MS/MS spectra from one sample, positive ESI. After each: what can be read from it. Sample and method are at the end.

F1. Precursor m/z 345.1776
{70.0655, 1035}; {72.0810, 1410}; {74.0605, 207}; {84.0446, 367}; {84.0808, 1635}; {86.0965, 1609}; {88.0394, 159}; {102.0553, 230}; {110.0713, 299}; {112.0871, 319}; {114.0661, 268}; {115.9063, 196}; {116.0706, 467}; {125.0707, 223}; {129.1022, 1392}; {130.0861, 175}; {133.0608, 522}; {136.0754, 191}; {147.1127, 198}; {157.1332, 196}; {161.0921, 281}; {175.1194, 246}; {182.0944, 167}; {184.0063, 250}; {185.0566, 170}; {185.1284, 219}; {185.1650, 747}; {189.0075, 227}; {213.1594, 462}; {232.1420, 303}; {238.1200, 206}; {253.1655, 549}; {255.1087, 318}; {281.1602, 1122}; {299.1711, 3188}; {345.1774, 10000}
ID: Tentative composition C14H25N4O6+. Elutes at 0.5 min.

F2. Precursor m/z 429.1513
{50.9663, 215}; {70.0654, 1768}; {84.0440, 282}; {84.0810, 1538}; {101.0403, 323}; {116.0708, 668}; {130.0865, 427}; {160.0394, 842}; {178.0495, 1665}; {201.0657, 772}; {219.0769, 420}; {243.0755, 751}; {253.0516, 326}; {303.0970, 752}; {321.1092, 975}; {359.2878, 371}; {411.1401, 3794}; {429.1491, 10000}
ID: Mass differences fit H2O to 411.1401. Fragments with one fitting formula: 130.0865 C6H12NO2+, 116.0708 C5H10NO2+, 84.0810 C5H10N+, 84.0440 C4H6NO+, 70.0654 C4H8N+. Commonly read as 84.0810 (lysine or pipecolate immonium), 70.0654 (proline immonium), though other structures fit. Elutes at 0.5 min.

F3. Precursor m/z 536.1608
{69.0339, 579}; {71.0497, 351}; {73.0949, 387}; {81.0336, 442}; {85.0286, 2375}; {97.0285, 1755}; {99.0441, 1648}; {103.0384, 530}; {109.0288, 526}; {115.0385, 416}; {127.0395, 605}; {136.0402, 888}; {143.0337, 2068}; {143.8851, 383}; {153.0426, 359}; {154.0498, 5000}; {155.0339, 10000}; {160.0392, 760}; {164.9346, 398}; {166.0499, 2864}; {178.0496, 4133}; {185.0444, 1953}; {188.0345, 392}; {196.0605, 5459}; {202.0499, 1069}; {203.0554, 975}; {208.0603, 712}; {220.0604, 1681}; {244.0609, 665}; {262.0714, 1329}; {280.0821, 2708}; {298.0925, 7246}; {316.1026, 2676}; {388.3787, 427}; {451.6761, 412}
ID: Fragments with one fitting formula: 155.0339 C7H7O4+, 154.0498 C7H8NO3+, 143.0337 C6H7O4+, 97.0285 C5H5O2+, 85.0286 C4H5O2+. Elutes at 0.6 min.

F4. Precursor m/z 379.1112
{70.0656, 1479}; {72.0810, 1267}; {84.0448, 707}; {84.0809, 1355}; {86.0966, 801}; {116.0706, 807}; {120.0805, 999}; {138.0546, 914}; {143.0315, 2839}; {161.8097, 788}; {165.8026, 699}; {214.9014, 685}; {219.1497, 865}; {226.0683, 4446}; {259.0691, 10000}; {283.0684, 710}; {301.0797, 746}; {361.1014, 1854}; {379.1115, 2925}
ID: Formula candidates: C10H24N2O11P+ (score 0.46, explains 76%). Mass differences fit H2O to 361.1014. Fragments with one fitting formula: 138.0546 C7H8NO2+, 120.0805 C8H10N+, 84.0809 C5H10N+, 72.0810 C4H10N+, 70.0656 C4H8N+. Elutes at 0.6 min.

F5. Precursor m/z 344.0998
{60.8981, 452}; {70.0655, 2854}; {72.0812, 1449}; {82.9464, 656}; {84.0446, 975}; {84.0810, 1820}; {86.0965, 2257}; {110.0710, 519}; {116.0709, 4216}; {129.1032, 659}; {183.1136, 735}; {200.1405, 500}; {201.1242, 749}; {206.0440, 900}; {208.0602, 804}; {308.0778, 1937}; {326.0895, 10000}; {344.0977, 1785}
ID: Ion C18H15N3NaO3+, likely [M+Na]+ of C18H15N3O3; structure open. This ion alone may not settle the call. Elutes at 0.6 min.

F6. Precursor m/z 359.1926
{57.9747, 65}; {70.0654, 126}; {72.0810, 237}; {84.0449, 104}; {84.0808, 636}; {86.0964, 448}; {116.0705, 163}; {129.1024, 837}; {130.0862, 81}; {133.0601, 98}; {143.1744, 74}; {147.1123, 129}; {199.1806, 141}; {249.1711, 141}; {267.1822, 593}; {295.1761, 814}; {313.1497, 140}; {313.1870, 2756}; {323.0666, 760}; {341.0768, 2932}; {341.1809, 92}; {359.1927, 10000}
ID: Tentative composition C15H27N4O6+. A better scan would help confirm this. Elutes at 0.7 min.

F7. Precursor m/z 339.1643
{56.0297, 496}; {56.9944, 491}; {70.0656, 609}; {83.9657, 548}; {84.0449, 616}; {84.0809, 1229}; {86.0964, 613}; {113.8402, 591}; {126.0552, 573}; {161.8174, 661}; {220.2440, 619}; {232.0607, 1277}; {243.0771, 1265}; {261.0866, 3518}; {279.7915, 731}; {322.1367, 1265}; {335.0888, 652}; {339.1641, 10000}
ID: Fragments with one fitting formula: 126.0552 C6H8NO2+, 86.0964 C5H12N+, 84.0809 C5H10N+, 84.0449 C4H6NO+, 70.0656 C4H8N+. Commonly read as 86.0964 (leucine or isoleucine immonium), 84.0809 (lysine or pipecolate immonium), 84.0449 (glutamate or glutamine fragment), though other structures fit. Elutes at 0.9 min.

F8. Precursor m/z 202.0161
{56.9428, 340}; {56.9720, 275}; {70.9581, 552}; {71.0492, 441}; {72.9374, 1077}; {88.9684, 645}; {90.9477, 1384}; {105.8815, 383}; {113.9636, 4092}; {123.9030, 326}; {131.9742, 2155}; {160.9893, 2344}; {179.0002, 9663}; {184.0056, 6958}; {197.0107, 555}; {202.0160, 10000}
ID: Probably not a sample metabolite as such: iron adduct ion, FeC6H12NO3+. Elutes at 1.1 min.

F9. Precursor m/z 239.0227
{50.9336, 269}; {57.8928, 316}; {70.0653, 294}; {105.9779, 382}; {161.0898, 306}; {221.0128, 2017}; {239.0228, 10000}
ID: Mass differences fit H2O to 221.0128. Elutes at 1.1 min.

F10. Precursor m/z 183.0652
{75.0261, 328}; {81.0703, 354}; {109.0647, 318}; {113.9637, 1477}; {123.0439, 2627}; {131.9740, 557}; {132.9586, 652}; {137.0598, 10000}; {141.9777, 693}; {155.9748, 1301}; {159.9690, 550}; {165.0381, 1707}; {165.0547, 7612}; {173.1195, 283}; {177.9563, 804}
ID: [M+H]+ of C9H10O4; best candidate, uncertain: 3,5-Dihydroxyphenylpropionoic acid, O=C(O)CCc1cc(O)cc(O)c1. Elutes at 1.1 min.
Possible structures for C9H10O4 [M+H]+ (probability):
- 3,5-Dihydroxyphenylpropionoic acid, O=C(O)CCc1cc(O)cc(O)c1: 60%
- other: 40%

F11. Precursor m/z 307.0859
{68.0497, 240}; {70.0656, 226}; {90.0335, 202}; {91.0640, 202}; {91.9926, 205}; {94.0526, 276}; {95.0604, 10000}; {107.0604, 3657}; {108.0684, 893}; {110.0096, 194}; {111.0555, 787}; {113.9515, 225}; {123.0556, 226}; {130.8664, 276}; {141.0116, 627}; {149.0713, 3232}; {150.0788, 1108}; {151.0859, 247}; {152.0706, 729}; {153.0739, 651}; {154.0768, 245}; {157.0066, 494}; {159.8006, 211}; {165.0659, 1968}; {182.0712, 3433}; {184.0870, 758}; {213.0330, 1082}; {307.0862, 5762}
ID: Tentative composition C13H15N4O3S+. Elutes at 1.2 min.

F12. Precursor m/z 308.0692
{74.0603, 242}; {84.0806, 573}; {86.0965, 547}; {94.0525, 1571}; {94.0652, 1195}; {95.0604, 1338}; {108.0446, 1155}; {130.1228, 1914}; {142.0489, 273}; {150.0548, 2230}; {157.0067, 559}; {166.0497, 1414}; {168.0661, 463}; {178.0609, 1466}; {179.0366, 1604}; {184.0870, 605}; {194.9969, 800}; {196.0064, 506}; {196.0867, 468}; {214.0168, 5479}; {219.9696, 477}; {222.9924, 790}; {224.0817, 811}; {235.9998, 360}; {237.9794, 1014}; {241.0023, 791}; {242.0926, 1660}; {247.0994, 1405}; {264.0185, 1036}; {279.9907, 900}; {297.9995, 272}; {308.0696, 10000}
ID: Fragments with one fitting formula: 108.0446 C6H6NO+, 95.0604 C5H7N2+, 94.0652 C6H8N+, 86.0965 C5H12N+, 84.0806 C5H10N+. Elutes at 1.5 min.

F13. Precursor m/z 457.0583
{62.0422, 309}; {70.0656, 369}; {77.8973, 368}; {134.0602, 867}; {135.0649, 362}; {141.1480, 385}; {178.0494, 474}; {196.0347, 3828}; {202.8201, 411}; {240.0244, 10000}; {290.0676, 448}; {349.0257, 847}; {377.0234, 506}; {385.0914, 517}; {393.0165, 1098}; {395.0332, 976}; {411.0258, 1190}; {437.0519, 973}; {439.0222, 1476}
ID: Formula candidates: C21H12F3N4O3S+ (score 0.12, explains 78%). Elutes at 1.7 min.

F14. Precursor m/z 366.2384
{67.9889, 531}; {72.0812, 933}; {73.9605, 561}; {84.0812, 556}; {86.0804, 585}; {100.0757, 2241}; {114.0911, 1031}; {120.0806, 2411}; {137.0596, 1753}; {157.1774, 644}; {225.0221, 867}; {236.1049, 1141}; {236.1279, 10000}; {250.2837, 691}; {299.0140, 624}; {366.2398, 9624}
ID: Ion C19H32N3O4+, likely [M+H]+ of C19H31N3O4; structure open. Elutes at 1.7 min.
Possible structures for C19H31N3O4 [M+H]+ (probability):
- COc1cc(CCC(=O)NCCCNCCCCNC(C)=O)ccc1O (in silico): 13%
- COc1cc(CCC(=O)NCCCCNCCCNC(C)=O)ccc1O (in silico): 4%
- other: 83%

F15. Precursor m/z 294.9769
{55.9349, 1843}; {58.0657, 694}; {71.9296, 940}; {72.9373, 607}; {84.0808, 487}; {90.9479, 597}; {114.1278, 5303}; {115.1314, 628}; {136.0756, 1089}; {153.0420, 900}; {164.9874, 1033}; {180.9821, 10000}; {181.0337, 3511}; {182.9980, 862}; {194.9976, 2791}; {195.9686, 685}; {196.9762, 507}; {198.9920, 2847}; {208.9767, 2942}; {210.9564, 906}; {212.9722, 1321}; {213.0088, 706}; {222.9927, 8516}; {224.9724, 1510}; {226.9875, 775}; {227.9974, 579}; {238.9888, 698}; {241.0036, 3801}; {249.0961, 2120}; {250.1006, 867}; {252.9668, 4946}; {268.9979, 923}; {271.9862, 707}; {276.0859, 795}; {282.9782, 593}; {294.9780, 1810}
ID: Probably not a sample metabolite as such: iron adduct ion, FeC10H9NO6+. Elutes at 1.7 min.

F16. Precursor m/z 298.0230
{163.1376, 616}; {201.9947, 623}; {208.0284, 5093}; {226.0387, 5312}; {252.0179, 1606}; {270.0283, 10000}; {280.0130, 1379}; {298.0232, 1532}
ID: Formula candidates: C8H14NO7P2+ (score 0.11, explains 93%). Mass differences fit H2O to 280.0130, CO to 270.0283, CH2O2 to 252.0179. Elutes at 1.8 min.

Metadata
Sample origin: Homo sapiens
Instrument: Q Exactive
Sample metadata: treatment: Rox diet; clinical group: rheumatoid arthritis; material: feces; time: 14 days after diet start
Dataset: Pilot Data - Human Rheumatoid arthritis
MassIVE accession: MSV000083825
